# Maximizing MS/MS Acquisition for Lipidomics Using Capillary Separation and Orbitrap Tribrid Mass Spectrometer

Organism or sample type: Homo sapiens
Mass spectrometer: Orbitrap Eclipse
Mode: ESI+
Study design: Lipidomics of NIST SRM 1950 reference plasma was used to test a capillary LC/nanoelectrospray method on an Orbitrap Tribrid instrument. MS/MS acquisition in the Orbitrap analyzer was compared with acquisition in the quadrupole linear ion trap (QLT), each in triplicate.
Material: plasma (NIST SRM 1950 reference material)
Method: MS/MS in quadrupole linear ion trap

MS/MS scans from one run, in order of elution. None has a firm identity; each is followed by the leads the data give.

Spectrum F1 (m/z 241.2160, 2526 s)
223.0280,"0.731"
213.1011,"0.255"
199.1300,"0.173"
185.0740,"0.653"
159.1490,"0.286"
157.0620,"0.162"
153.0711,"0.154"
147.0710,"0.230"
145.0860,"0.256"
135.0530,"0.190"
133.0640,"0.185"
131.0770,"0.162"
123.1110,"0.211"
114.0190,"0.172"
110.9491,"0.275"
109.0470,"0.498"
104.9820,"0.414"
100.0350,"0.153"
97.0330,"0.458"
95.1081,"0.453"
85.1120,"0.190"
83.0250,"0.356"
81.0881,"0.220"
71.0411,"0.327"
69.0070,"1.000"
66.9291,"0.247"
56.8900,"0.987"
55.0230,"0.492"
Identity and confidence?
No annotation.

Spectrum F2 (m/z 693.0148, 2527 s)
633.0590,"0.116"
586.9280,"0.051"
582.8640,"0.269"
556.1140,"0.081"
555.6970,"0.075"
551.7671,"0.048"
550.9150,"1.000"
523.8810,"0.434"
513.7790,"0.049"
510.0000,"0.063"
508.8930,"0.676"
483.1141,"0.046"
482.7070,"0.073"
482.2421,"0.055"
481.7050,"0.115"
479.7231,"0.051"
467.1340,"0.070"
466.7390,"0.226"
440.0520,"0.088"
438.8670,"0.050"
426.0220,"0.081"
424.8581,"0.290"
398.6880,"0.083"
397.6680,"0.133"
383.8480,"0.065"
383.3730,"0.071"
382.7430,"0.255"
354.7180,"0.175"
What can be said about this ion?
Reads as inorganic or metal-containing ion. (p = 0.65)

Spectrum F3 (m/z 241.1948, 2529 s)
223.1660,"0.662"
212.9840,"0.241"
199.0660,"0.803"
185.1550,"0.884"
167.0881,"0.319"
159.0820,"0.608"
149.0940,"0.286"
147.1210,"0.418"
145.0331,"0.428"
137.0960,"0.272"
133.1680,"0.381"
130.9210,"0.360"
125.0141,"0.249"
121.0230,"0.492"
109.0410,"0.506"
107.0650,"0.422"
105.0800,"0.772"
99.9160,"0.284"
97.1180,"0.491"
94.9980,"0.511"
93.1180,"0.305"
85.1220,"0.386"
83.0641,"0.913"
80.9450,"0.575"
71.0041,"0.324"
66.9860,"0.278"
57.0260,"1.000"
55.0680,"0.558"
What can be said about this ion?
No annotation.
